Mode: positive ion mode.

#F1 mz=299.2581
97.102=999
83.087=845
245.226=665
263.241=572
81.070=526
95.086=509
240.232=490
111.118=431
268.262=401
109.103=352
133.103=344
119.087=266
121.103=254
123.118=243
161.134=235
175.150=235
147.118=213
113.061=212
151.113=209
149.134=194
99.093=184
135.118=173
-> Ion formula C18H35O3+; adduct and structure open. A better scan would help confirm this. Eluted at 4.7 min.

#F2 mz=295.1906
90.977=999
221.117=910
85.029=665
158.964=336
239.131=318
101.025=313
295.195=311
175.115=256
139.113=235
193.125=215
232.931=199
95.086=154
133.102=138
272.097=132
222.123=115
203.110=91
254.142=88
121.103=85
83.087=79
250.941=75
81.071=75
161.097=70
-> Ion formula C17H27O4+; adduct and structure open. Much of the strong signal is not assigned to this ion. Eluted at 4.9 min.

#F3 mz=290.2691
290.268=999 = precursor
242.247=334 = C15H32NO+ loss of CH4O2
122.082=68 = C4H12NO3+ loss of C12H24
243.255=65
90.978=28
267.061=28
88.077=25 = C4H10NO+
272.262=23
256.945=17
272.059=15
-> Tentative composition C16H36NO3+. The call may need more than this one scan. Confidence 0.71. Eluted at 4.5 min.
Chance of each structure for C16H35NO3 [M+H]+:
N,N-bis(2-hydroxyethyl)dodecan-1-amine oxide, CCCCCCCCCCCC[N+]([O-])(CCO)CCO 0.34
none of these 0.66

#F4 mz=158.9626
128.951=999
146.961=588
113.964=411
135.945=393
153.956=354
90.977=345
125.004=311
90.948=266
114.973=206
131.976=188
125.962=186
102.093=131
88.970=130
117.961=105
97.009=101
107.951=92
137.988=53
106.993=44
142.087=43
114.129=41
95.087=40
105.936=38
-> Reads as inorganic or metal-containing ion. Confidence 0.80. Eluted at 4.7 min.

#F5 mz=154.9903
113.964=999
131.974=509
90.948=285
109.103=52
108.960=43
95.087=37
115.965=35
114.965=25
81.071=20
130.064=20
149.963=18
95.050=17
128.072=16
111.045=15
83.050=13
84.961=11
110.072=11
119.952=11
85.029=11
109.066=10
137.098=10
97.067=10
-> Reads as iron adduct ion (FeC4H7N2O+). Confidence 0.92. Eluted at 4.5 min.

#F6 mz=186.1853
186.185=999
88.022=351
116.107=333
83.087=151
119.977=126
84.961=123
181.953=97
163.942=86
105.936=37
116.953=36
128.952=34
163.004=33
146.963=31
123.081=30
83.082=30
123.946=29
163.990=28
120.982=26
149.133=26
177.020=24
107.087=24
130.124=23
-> Tentative composition C11H24NO+. Eluted at 4.9 min.

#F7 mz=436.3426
149.023=999 = C8H5O3+
167.036=238
150.028=80
147.174=49
79.911=47
-> Tentative composition C26H46NO4+. A better scan would help confirm this. Confidence 0.88. Eluted at 4.9 min.
Chance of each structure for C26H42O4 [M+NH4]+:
Dinonyl phthalate, CCCCCCCCCOC(=O)c1ccccc1C(=O)OCCCCCCCCC 0.14
2-octadecoxycarbonylbenzoic acid, CCCCCCCCCCCCCCCCCCOC(=O)c1ccccc1C(=O)O 0.08
Octyl decyl phthalate, CCCCCCCCCCOC(=O)c1ccccc1C(=O)OCCCCCCCC 0.06
bis(2-ethylheptyl) benzene-1,2-dicarboxylate, CCCCCC(CC)COC(=O)c1ccccc1C(=O)OCC(CC)CCCCC 0.04
2-(11-methylheptadecoxycarbonyl)benzoic acid, CCCCCCC(C)CCCCCCCCCCOC(=O)c1ccccc1C(=O)O 0.03
none of these 0.65

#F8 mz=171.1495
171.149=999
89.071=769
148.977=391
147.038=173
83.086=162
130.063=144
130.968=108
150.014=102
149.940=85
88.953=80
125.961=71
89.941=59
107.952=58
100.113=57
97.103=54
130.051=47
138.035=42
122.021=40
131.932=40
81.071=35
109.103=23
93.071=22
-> C9H19N2O+; most likely C9H18N2O as [M+H]+. No structure assigned. Eluted at 4.8 min.

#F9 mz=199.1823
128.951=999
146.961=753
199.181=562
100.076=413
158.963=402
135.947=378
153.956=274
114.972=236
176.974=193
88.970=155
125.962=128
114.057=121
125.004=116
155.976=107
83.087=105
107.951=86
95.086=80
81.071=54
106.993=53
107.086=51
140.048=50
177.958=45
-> By mass alone: 100.076 C5H10NO+, 95.086 C7H11+. Formula: undetermined. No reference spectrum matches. Eluted at 4.8 min.

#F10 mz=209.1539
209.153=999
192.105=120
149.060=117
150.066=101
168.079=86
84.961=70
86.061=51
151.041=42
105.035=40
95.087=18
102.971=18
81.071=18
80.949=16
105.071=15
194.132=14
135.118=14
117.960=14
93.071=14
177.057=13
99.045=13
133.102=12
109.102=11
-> Tentative composition C13H21O2+. A better scan would help confirm this. Eluted at 4.5 min.

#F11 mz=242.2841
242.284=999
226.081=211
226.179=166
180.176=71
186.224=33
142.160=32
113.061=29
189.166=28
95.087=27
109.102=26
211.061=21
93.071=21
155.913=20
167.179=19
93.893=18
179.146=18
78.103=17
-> Tentative composition C16H36N+. Eluted at 4.4 min.

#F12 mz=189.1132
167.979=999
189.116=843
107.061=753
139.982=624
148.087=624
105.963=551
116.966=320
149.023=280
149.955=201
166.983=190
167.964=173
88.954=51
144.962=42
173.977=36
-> By mass alone: 148.087 C8H10N3+, 107.061 C6H7N2+. Formula: undetermined. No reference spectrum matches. Eluted at 4.6 min.

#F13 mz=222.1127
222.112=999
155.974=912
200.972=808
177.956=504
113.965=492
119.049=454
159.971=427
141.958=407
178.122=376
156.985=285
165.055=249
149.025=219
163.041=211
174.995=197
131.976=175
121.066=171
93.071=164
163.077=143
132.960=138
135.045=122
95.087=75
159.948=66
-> Ion formula C12H16NO3+; adduct and structure open. A better scan would help confirm this. Much of the strong signal is not assigned to this ion. Eluted at 4.7 min.

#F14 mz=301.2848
240.232=999 = C15H30NO+ loss of C2H7NO
241.236=230
261.186=59
90.978=36
95.087=20
261.147=18
90.027=18
111.143=16
-> C17H37N2O2+; most likely C17H36N2O2 as [M+H]+. No structure assigned. A better scan would help confirm this. Confidence 0.83. Eluted at 4.4 min.
Chance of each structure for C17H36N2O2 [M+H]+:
lauramidopropyl dimethylamine oxide, CCCCCCCCCCCC(=O)NCCC[N+](C)(C)[O-] 0.25
none of these 0.75

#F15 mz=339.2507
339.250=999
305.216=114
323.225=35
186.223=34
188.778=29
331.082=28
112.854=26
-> Tentative composition C18H36NaO4+. A better scan would help confirm this. Eluted at 4.7 min.

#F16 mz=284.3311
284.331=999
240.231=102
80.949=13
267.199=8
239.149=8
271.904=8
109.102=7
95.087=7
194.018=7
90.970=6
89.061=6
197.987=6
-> Tentative composition C19H42N+. A better scan would help confirm this. Eluted at 4.6 min.

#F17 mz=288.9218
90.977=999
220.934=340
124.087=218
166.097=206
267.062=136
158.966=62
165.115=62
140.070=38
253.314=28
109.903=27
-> Reads as inorganic or metal-containing ion. Confidence 0.80. Eluted at 4.7 min.

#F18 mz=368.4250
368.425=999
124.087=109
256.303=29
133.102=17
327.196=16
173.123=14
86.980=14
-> Tentative composition C25H54N+. Eluted at 4.9 min.

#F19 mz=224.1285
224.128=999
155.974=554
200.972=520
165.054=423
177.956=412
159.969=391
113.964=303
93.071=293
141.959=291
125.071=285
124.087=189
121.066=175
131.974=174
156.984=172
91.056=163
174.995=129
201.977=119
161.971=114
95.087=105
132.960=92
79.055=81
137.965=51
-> Tentative composition C12H18NO3+. A better scan would help confirm this. Much of the strong signal is not assigned to this ion. Eluted at 4.5 min.

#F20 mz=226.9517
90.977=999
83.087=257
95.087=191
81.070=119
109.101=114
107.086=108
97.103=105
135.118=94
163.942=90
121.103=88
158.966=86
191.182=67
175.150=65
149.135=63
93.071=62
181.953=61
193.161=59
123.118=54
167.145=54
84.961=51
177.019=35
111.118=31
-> Reads as salt cluster ion (C3HO4F3Na3+). Confidence 0.95. Eluted at 4.9 min.

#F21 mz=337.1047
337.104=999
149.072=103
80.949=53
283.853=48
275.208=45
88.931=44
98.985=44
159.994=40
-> Tentative composition C18H18NaO5+. Another ion of the same compound would help confirm this. Eluted at 4.9 min.

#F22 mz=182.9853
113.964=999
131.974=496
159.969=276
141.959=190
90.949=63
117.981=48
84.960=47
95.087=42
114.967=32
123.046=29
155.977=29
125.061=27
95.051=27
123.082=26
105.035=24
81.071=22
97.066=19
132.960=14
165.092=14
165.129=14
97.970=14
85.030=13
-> Reads as inorganic or metal-containing ion. Confidence 0.80. Eluted at 4.7 min.

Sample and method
Source given for the study: environmental samples
Mass spectrometer: Q Exactive
This injection: material: surface swab; setting: roommates apartment; extract: 50% ethanol swab
Dataset: MS Human Habitat Group 4
